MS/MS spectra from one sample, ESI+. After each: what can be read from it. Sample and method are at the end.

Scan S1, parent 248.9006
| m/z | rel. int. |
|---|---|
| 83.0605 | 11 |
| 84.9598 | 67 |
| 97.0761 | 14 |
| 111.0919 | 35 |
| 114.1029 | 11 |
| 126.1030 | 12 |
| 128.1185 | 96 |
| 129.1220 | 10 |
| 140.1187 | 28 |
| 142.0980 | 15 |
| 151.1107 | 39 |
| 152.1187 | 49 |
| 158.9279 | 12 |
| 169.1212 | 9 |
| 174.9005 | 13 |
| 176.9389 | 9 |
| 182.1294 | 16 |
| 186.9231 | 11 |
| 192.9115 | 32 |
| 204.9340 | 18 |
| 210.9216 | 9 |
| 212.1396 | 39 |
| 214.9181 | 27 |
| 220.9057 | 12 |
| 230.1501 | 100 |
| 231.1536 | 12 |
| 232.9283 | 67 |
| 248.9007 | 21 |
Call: Likely inorganic or metal-containing ion. A better scan would help confirm this. Confidence 0.78. RT = 12 s

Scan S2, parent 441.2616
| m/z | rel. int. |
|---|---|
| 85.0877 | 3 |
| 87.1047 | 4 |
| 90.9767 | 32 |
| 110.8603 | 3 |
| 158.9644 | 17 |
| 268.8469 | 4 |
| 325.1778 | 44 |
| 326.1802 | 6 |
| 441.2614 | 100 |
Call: [M+Na]+ of C25H38O5; best candidate, uncertain: Simvastatin, CCC(C)(C)C(=O)OC1CC(C)C=C2C=CC(C)C(CCC3CC(O)CC(=O)O3)C21. RT = 340 s

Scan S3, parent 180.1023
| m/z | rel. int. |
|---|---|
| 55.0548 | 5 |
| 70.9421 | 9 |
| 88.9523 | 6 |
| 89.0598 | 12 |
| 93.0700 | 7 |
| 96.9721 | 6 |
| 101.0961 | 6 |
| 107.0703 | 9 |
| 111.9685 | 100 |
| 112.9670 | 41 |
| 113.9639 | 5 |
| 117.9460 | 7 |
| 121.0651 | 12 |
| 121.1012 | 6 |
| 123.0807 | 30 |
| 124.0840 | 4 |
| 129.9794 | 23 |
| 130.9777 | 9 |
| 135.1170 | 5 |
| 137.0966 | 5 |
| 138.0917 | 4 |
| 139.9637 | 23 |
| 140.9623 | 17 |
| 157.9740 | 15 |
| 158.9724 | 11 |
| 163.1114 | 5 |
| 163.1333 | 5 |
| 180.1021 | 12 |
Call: Best ion formula, uncertain: C10H14NO2+. Much of the strong signal is not assigned to this ion. RT = 195 s

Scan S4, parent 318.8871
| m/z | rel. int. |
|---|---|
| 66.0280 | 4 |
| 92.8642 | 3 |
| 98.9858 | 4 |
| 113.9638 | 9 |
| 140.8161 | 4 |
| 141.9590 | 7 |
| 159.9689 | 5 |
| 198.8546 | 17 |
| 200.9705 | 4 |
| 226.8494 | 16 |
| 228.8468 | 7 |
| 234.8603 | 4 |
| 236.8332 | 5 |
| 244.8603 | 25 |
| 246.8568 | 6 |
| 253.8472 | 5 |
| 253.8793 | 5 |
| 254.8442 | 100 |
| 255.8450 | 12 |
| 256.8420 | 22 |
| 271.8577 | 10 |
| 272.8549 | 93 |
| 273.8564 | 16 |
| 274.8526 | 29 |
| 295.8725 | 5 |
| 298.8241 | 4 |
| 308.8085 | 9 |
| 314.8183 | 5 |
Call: Likely inorganic or metal-containing ion. Confidence 0.80. RT = 501 s

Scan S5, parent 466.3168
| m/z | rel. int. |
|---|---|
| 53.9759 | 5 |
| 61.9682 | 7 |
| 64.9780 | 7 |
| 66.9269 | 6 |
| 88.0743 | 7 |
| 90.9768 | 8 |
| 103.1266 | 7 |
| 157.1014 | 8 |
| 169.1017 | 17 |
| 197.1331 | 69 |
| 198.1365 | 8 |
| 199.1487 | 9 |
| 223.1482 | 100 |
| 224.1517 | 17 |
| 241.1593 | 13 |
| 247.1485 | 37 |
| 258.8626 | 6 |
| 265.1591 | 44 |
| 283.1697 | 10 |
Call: C26H44NO6+; most likely C26H40O6 as [M+NH4]+. No structure assigned. Confidence 0.86. RT = 316 s.
Fragment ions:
157.1014: C12H13+
169.1017: C13H13+
197.1331: C15H17+
199.1487: C15H19+
223.1482: C17H19+
241.1593: C17H21O+
247.1485: C19H19+
Ranked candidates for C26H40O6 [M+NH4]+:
CCC(C)(C)C(=O)OC1CC(C)=CC2=CC(OC)C(C)C(CCC3CC(O)CC(=O)O3)C21, p=7%
CCC(C)(C)C(=O)OC1CC(C)(OC)C=C2C=CC(C)C(CCC3CC(O)CC(=O)O3)C21, p=6%
something else, p=87%

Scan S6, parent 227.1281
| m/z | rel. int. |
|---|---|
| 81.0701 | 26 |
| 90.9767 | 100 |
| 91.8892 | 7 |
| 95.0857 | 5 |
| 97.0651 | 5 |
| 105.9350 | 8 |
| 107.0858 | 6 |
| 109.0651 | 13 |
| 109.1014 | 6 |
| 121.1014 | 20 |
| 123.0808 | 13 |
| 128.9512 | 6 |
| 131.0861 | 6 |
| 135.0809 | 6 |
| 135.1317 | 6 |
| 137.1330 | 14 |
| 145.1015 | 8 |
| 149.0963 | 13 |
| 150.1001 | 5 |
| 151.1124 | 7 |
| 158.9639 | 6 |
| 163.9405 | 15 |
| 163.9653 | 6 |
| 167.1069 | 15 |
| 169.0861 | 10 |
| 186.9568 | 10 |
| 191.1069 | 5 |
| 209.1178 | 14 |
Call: The ion is C12H19O4+. Confidence 0.98. RT = 188 s.
Fragment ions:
81.0701: C6H9+ loss of C6H10O4
95.0857: C7H11+ loss of C5H8O4
97.0651: C6H9O+ loss of C6H10O3
107.0858: C8H11+ loss of C4H8O4
109.0651: C7H9O+ loss of C5H10O3
109.1014: C8H13+ loss of C4H6O4
121.1014: C9H13+ loss of C3H6O4
123.0808: C8H11O+ loss of C4H8O3
131.0861: C10H11+ loss of C2H8O4
135.0809: C9H11O+ loss of C3H8O3
137.1330: C10H17+ loss of C2H2O4
145.1015: C11H13+ loss of CH6O4
149.0963: C10H13O+ loss of C2H6O3
151.1124: C10H15O+ loss of C2H4O3
167.1069: C10H15O2+ loss of C2H4O2
169.0861: C9H13O3+ loss of C3H6O
191.1069: C12H15O2+ loss of 2 H2O
209.1178: C12H17O3+ loss of H2O

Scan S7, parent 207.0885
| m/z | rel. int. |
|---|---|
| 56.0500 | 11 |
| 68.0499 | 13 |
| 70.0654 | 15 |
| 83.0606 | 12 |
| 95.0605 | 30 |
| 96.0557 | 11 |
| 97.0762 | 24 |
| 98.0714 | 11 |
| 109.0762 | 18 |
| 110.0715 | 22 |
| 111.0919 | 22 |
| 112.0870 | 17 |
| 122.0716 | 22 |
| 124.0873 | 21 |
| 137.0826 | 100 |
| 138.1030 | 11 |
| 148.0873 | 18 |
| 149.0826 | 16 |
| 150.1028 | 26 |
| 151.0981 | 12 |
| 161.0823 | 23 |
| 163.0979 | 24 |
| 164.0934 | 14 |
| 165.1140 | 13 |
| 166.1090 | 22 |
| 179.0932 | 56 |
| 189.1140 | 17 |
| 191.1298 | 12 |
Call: Best ion formula, uncertain: C9H11N4O2+. The call may need more than this one scan. Confidence 0.57. RT = 485 s.
Fragment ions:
56.0500: C3H6N+ loss of C6H5N3O2
68.0499: C4H6N+ loss of C5H5N3O2
70.0654: C4H8N+ loss of C5H3N3O2
83.0606: C4H7N2+ loss of C5H4N2O2
95.0605: C5H7N2+ loss of C4H4N2O2
96.0557: C4H6N3+ loss of C5H5NO2
97.0762: C5H9N2+ loss of C4H2N2O2
98.0714: C4H8N3+ loss of C5H3NO2
109.0762: C6H9N2+ loss of C3H2N2O2
110.0715: C5H8N3+ loss of C4H3NO2
111.0919: C6H11N2+ loss of C3N2O2
122.0716: C6H8N3+ loss of C3H3NO2
124.0873: C6H10N3+ loss of C3HNO2
137.0826: C6H9N4+ loss of C3H2O2
148.0873: C8H10N3+ loss of CHNO2
149.0826: C7H9N4+ loss of C2H2O2
151.0981: C7H11N4+ loss of C2O2
161.0823: C8H9N4+ loss of CH2O2
163.0979: C8H11N4+ loss of CO2
179.0932: C8H11N4O+ loss of CO
